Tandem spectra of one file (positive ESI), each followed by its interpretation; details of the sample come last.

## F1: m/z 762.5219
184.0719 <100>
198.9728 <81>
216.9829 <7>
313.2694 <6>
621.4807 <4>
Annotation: Main product ions: 621.4807 C34H70O7P+, 184.0719 C5H15NO4P+. Probably PS 34:1, C40H76NO10P, as [M+H]+. Confidence 0.71. Retention time: 37.2 min.

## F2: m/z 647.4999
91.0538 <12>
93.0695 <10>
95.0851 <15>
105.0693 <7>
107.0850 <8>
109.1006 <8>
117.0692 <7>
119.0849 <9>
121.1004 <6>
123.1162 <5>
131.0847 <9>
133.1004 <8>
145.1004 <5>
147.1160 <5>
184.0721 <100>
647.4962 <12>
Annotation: Small ions: 95.0851 C7H11+, 93.0695 C7H9+, 91.0538 C7H7+. Formula candidates: C43H67O4+ 0.21. Retention time: 37.3 min.

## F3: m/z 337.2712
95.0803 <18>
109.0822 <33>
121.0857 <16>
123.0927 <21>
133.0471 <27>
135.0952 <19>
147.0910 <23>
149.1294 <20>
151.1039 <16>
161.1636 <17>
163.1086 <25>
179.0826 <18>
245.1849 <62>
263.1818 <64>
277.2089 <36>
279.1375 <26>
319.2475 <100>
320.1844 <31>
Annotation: Tentative composition C21H37O3+. Much of the strong signal is not assigned to this ion. Retention time: 37.4 min.

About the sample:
Organism or sample type: Mus musculus
Study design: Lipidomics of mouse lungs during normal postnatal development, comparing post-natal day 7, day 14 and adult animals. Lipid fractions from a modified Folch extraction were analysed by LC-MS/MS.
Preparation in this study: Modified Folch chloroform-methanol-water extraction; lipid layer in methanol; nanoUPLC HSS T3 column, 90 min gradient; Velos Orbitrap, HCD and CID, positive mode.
Strain: C57BL/6J
Method: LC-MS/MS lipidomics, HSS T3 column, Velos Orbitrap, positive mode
Material: lung
Dataset: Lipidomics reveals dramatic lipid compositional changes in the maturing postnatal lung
